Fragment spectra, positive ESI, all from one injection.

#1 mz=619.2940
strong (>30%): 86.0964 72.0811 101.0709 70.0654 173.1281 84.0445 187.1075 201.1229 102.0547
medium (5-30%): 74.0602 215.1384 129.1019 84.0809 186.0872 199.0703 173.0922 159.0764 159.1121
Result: By mass alone: 159.0764 C6H11N2O3+, 102.0547 C4H8NO2+, 101.0709 C4H9N2O+, 86.0964 C5H12N+, 84.0809 C5H10N+, 84.0445 C4H6NO+, 74.0602 C3H8NO+, 72.0811 C4H10N+, 70.0654 C4H8N+. tR 1.5 min.

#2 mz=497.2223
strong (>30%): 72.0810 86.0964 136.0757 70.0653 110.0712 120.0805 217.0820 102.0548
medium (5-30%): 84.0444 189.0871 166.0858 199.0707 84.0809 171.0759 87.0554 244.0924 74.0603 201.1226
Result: By mass alone: 171.0759 C7H11N2O3+, 102.0548 C4H8NO2+, 87.0554 C3H7N2O+, 86.0964 C5H12N+, 84.0809 C5H10N+, 84.0444 C4H6NO+, 74.0603 C3H8NO+, 72.0810 C4H10N+, 70.0653 C4H8N+. tR 1.5 min.

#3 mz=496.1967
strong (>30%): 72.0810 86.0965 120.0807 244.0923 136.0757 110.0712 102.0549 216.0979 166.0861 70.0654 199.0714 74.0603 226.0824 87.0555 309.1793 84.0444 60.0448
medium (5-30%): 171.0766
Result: By mass alone: 102.0549 C4H8NO2+, 87.0555 C3H7N2O+, 86.0965 C5H12N+, 84.0444 C4H6NO+, 74.0603 C3H8NO+, 72.0810 C4H10N+, 70.0654 C4H8N+, 60.0448 C2H6NO+. tR 1.5 min.

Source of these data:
Organism or sample type: Mus musculus
Mass spectrometer: Q Exactive
Study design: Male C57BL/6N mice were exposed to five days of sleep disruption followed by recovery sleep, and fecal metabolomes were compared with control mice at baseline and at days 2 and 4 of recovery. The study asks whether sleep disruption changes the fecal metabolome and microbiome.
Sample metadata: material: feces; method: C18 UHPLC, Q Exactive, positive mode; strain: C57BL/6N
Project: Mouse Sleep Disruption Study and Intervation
